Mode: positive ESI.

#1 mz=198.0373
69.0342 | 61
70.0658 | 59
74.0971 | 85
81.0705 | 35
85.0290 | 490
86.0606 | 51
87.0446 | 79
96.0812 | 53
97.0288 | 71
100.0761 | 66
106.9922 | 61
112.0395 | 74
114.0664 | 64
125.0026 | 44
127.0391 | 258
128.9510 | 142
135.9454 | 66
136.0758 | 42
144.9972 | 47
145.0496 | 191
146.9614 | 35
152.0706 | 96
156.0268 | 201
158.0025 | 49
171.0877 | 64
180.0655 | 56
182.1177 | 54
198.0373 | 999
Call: Ion formula probably C6H9NNaO5+. Estimated probability 0.76. tR 0.3 min.
Structure candidates for C6H9NO5 [M+Na]+, most likely first: 3-hydroxy-2-(2-oxopropanoylamino)propanoic acid, CC(=O)C(=O)NC(CO)C(=O)O: 0.04; 8,9-dihydroxy-2,6-dioxa-4-azabicyclo[3.3.1]nonan-3-one, O=C1NC2OCC(O)C(O1)C2O: 0.04; O=C1NC2OC(CO)C(O)C2O1: 0.04; other: 0.88
Peak formulas, by exact mass: 69.0342 C4H5O+; 70.0658 C4H8N+; 85.0290 C4H5O2+; 86.0606 C4H8NO+; 87.0446 C4H7O2+; 97.0288 C5H5O2+; 112.0395 C5H6NO2+ (loss of CH3NaO3); 127.0391 C6H7O3+ (loss of H2NNaO2); 145.0496 C6H9O4+ (loss of NNaO); 156.0268 C4H7NNaO4+ (loss of C2H2O); 198.0373 C6H9NNaO5+ (precursor)

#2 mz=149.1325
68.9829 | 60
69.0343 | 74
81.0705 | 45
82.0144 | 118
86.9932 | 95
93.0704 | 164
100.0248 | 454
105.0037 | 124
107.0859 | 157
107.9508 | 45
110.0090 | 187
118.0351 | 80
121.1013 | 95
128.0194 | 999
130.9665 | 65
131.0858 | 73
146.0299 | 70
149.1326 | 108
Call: Ion formula probably C11H17+. Possibly formed in the source. Much of the strong signal is not assigned to this ion. tR 2.9 min.

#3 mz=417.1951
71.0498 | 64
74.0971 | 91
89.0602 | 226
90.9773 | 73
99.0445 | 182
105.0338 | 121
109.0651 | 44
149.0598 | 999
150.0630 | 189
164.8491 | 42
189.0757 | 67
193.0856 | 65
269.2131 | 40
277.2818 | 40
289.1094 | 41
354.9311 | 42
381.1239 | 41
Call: C19H30NO9+; most likely C19H26O9 as [M+NH4]+. No structure assigned. What was isolated is the M+1 isotope of that ion. Estimated probability 0.74. tR 3.8 min.

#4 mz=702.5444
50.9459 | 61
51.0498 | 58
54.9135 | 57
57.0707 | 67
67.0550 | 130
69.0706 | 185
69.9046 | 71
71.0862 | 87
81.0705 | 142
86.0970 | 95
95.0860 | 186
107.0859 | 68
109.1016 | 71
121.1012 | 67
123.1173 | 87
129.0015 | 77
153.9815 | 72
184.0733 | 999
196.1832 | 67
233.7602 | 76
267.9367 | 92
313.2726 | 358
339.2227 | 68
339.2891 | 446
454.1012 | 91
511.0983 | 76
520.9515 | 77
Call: The ion is C39H77NO7P+. Likely class: Glycerophospholipids. A better scan would help confirm this. Estimated probability 0.92. tR 7.0 min.
Peak formulas, by exact mass: 57.0707 C4H9+; 67.0550 C5H7+; 69.0706 C5H9+; 71.0862 C5H11+; 81.0705 C6H9+; 86.0970 C5H12N+; 95.0860 C7H11+; 107.0859 C8H11+; 109.1016 C8H13+; 121.1012 C9H13+; 123.1173 C9H15+; 184.0733 C5H15NO4P+; 339.2891 C21H39O3+

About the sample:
Organism: Homo sapiens
MS platform: Q Exactive
Study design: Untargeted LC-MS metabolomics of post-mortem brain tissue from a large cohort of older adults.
Material: brain tissue
Project: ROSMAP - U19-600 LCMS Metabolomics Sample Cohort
Tags: brain
MassIVE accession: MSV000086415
